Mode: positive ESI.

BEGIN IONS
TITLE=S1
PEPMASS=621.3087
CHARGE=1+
57.071 23 C4H9+
75.000 10
83.050 13 C5H7O+
117.010 80
147.020 9 C5H8O3P+
147.116 24 C11H15+
159.080 5 C11H11O+
215.142 6 C15H19O+
223.051 30 C11H12O3P+
244.997 5 C5H11O7P2+
251.047 8 C12H12O4P+
271.205 9 C19H27O+
279.114 12 C15H20O3P+
307.109 6 C16H20O4P+
321.028 17 C11H15O7P2+
335.176 9 C12H33O6P2+
363.171 5
377.090 17 C15H23O7P2+
453.121 10
509.184 27 C25H35O7P2+
565.247 39 C29H43O7P2+
621.309 100 C33H51O7P2+ (precursor)
END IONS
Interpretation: Ion C33H51O7P2+, likely [M+H]+ of C33H50O7P2; structure open. Retention time: 4.3 min.
Chance of each structure for C33H50O7P2 [M+H]+: 0.38 CC(C)(C)c1ccc(OP2OCC3(CO2)COP(=O)(Oc2ccc(C(C)(C)C)cc2C(C)(C)C)OC3)c(C(C)(C)C)c1 | 0.05 CC(C)(C)c1ccc(OP2(=O)OCC3(CO2)COP(=O)(c2ccc(C(C)(C)C)cc2C(C)(C)C)OC3)c(C(C)(C)C)c1 (in silico) | 0.57 none of these

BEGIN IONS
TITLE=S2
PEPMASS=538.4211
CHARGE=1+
60.081 7 C3H10N+
78.016 1
86.097 15 C5H12N+
104.107 100 C5H14NO+
124.999 10 C2H6O4P+
140.815 1
184.073 18 C5H15NO4P+
538.421 40 C28H61NO6P+ (precursor)
END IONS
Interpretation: Ion C28H61NO6P+, likely [M+H]+ of C28H60NO6P; structure open. Class: Glycerophospholipids. Retention time: 4.4 min.

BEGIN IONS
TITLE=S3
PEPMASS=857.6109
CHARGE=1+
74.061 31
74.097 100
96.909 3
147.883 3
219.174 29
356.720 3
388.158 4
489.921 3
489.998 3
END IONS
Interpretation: Low-mass fragments fit 74.097 C4H12N+, 74.061 C3H8NO+. Retention time: 4.5 min.

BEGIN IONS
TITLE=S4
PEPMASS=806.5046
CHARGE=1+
152.006 62 C3H3N3NaO3+
203.143 13 C14H19O+
219.174 100 C15H23O+
220.177 1
241.156 28
370.173 49 C18H25N3NaO4+
588.338 12
806.506 76 C48H69N3NaO6+ (precursor)
END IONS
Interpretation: Tentatively Irganox 3114, CC(C)(C)c1cc(Cn2c(=O)n(Cc3cc(C(C)(C)C)c(O)c(C(C)(C)C)c3)c(=O)n(Cc3cc(C(C)(C)C)c(O)c(C(C)(C)C)c3)c2=O)cc(C(C)(C)C)c1O (C48H69N3O6, [M+Na]+). Class: Benzene and substituted derivatives. Retention time: 4.5 min.
Chance of each structure for C48H69N3O6 [M+Na]+: 0.69 Irganox 3114, CC(C)(C)c1cc(Cn2c(=O)n(Cc3cc(C(C)(C)C)c(O)c(C(C)(C)C)c3)c(=O)n(Cc3cc(C(C)(C)C)c(O)c(C(C)(C)C)c3)c2=O)cc(C(C)(C)C)c1O | 0.31 none of these

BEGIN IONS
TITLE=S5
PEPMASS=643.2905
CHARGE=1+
55.921 3
59.896 3
76.081 3
89.060 3
93.005 3
119.085 13 C9H11+
163.862 3
206.923 23 C4HO6P2+
243.797 3
333.219 3
392.655 3
549.934 3
643.290 100 C33H50NaO7P2+ (precursor)
END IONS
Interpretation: Tentatively CC(C)(C)c1ccc(OP2OCC3(CO2)COP(=O)(Oc2ccc(C(C)(C)C)cc2C(C)(C)C)OC3)c(C(C)(C)C)c1 (C33H50O7P2, [M+Na]+). This ion alone may not settle the call. Retention time: 4.5 min.

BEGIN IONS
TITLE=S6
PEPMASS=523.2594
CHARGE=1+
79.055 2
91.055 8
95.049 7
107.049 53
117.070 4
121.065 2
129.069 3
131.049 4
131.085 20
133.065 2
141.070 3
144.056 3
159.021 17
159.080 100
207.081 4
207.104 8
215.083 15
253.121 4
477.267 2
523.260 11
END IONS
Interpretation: Low-mass fragments fit 131.085 C10H11+, 107.049 C7H7O+, 95.049 C6H7O+, 91.055 C7H7+. Retention time: 4.6 min.

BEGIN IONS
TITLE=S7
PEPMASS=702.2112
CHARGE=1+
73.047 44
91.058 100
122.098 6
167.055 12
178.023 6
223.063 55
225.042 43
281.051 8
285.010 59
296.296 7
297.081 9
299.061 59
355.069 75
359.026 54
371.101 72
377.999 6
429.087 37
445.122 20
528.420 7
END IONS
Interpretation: Likely siloxane background ion. Retention time: 4.6 min.

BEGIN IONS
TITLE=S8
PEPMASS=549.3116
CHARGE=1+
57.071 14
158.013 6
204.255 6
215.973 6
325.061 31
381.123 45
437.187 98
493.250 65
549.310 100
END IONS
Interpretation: Mass differences fit C4H8 to 493.250. Low-mass fragments fit 57.071 C4H9+. Retention time: 4.6 min.

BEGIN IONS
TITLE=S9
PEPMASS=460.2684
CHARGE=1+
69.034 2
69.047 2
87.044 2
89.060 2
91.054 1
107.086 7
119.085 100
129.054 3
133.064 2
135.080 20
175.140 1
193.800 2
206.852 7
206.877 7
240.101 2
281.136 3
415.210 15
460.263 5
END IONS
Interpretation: Tentative formulas, best first: C26H38NO6+ (68% of fragment height). Assuming C26H38NO6+: assigned ions: 415.210 C24H31O6+, 135.080 C9H11O+, 119.085 C9H11+, 107.086 C8H11+. Retention time: 4.7 min.

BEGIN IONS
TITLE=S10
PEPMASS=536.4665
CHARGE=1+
60.081 16 C3H10N+
69.070 4 C5H9+
85.029 100 C4H5O2+
206.781 28
299.065 3
336.146 4
361.262 4
453.166 4
536.467 80 C33H62NO4+ (precursor)
END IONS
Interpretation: Best ion formula, uncertain: C33H62NO4+. This scan alone may not settle the call. Retention time: 4.7 min.

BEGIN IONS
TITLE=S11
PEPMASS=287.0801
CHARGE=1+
81.070 14 C6H9+
97.005 25 CH6O3P+
99.080 12 C6H11O+
135.021 3
177.067 100 C7H14O3P+
206.897 3
208.766 7
208.785 3
246.821 3
287.079 26 C9H21O6P2+ (precursor)
END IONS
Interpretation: [M+H]+ of C9H20O6P2; a weak lead is CCC1(COP(C)(=O)OC)COP(C)(=O)OC1 or something close to it. Class: Organooxygen compounds. Retention time: 4.8 min.
Chance of each structure for C9H20O6P2 [M+H]+: 0.47 CCC1(COP(C)(=O)OC)COP(C)(=O)OC1 | 0.53 none of these

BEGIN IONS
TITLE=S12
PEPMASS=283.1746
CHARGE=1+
89.060 100 C4H9O2+
133.086 50 C6H13O3+
164.148 4
179.901 4
208.830 10
249.263 4
283.174 7 C12H27O7+ (precursor)
END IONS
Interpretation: Tentatively Hexaethylene glycol, OCCOCCOCCOCCOCCOCCO (C12H26O7, [M+H]+). Retention time: 4.8 min.
Chance of each structure for C12H26O7 [M+H]+: 0.62 Hexaethylene glycol, OCCOCCOCCOCCOCCOCCO | 0.38 none of these

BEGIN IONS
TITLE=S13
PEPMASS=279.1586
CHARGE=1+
57.070 4
67.055 3
71.086 2
80.948 7
81.070 7 C6H9+
95.086 3
123.963 1
149.023 100 C8H5O3+
201.046 2
219.056 17
END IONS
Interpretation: Ion C16H23O4+, likely [M+H]+ of C16H22O4; structure open. Retention time: 4.9 min.
Chance of each structure for C16H22O4 [M+H]+: 0.30 Dibutyl phthalate, CCCCOC(=O)c1ccccc1C(=O)OCCCC | 0.06 Diisobutyl phthalate, CC(C)COC(=O)c1ccccc1C(=O)OCC(C)C | 0.64 none of these

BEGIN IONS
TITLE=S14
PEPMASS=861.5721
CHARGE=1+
69.070 3
87.081 2
97.065 19 C6H9O+
142.950 2
163.111 3
203.143 4
205.159 16 C14H21O+
219.174 100 C15H23O+
334.175 11 C13H30NNaO5P+
369.431 2
428.190 2
526.223 2
552.342 18 C28H52NNaO6P+
581.711 2
605.690 3
770.501 3
821.310 2
END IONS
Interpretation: Best ion formula, uncertain: C46H83N2NaO9P+. This ion alone may not settle the call. Retention time: 4.9 min.

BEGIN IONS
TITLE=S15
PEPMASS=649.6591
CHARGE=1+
62.075 4
73.029 4 C3H5O2+
81.070 5 C6H9+
97.101 4 C7H13+
159.859 5
163.811 5
206.914 29
312.325 100 C20H42NO+
338.340 54
344.884 4
469.069 4
END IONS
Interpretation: Best ion formula, uncertain: C42H85N2O2+. Retention time: 5.0 min.

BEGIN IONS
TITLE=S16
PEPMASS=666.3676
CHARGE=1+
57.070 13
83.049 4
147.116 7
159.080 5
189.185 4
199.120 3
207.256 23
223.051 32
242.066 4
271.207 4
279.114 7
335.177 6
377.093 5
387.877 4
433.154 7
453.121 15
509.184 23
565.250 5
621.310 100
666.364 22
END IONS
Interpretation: Low-mass fragments fit 147.116 C11H15+, 57.070 C4H9+. Retention time: 5.1 min.

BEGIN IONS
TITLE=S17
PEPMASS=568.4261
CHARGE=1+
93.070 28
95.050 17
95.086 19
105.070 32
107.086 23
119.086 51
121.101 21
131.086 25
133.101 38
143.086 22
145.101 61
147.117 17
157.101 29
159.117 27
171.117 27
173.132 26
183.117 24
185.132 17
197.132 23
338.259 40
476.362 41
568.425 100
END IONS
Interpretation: Low-mass fragments fit 173.132 C13H17+, 171.117 C13H15+, 159.117 C12H15+, 157.101 C12H13+, 147.117 C11H15+, 145.101 C11H13+, 143.086 C11H11+, 133.101 C10H13+, 131.086 C10H11+, 121.101 C9H13+, 119.086 C9H11+, 107.086 C8H11+, 105.070 C8H9+, 95.086 C7H11+, 95.050 C6H7O+, 93.070 C7H9+. Retention time: 5.1 min.

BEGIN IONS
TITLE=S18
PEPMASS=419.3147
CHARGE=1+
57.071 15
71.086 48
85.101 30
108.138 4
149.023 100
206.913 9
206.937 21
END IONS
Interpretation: Tentative formulas, best first: C26H43O4+ (62% of fragment height). If right, neutral C26H42O4, [M+H]+. Assuming C26H43O4+: assigned ions: 149.023 C8H5O3+, 85.101 C6H13+, 71.086 C5H11+, 57.071 C4H9+. Retention time: 5.1 min.

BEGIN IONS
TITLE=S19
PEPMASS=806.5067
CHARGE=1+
152.006 61 C3H3N3NaO3+
156.997 2
184.074 2
200.851 2
203.143 16 C14H19O+
219.174 100 C15H23O+
241.156 22
331.040 2
370.173 46
469.330 2
588.338 11
687.913 3
806.506 85 C48H69N3NaO6+ (precursor)
END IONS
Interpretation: Tentatively Irganox 3114, CC(C)(C)c1cc(Cn2c(=O)n(Cc3cc(C(C)(C)C)c(O)c(C(C)(C)C)c3)c(=O)n(Cc3cc(C(C)(C)C)c(O)c(C(C)(C)C)c3)c2=O)cc(C(C)(C)C)c1O (C48H69N3O6, [M+Na]+). Retention time: 5.1 min.
Chance of each structure for C48H69N3O6 [M+Na]+: 0.69 Irganox 3114, CC(C)(C)c1cc(Cn2c(=O)n(Cc3cc(C(C)(C)C)c(O)c(C(C)(C)C)c3)c(=O)n(Cc3cc(C(C)(C)C)c(O)c(C(C)(C)C)c3)c2=O)cc(C(C)(C)C)c1O | 0.31 none of these

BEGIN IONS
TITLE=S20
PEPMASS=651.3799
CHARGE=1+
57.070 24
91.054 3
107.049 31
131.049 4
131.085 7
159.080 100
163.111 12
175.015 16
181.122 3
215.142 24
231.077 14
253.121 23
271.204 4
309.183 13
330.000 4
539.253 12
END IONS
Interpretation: Low-mass fragments fit 131.085 C10H11+, 107.049 C7H7O+, 57.070 C4H9+. Retention time: 5.1 min.

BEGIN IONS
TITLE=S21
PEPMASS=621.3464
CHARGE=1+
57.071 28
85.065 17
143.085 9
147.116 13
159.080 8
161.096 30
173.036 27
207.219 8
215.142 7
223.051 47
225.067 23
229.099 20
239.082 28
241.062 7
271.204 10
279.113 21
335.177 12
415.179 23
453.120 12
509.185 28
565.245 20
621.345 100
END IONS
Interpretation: Low-mass fragments fit 143.085 C11H11+, 85.065 C5H9O+, 57.071 C4H9+. Retention time: 5.3 min.

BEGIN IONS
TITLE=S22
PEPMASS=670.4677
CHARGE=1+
57.071 7 C4H9+
71.086 7 C5H11+
73.029 4
81.070 4 C6H9+
95.086 6 C7H11+
113.124 4
119.085 100 C9H11+
135.080 6 C9H11O+
208.780 20
239.236 4
385.294 16 C22H41O5+
397.167 5
407.007 4
501.355 5
519.366 7 C31H51O6+
END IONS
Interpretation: Ion C40H64NO7+, likely [M+NH4]+ of C40H60O7; structure open. Retention time: 5.3 min.

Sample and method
Species: Homo sapiens
Acquired on: Q-Exactive HF
Treatment: after mindfulness training
Time: after training
Data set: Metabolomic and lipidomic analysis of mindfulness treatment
Keywords: Metabolomics, lipidomics, LC-MS, mindfulness meditation
MassIVE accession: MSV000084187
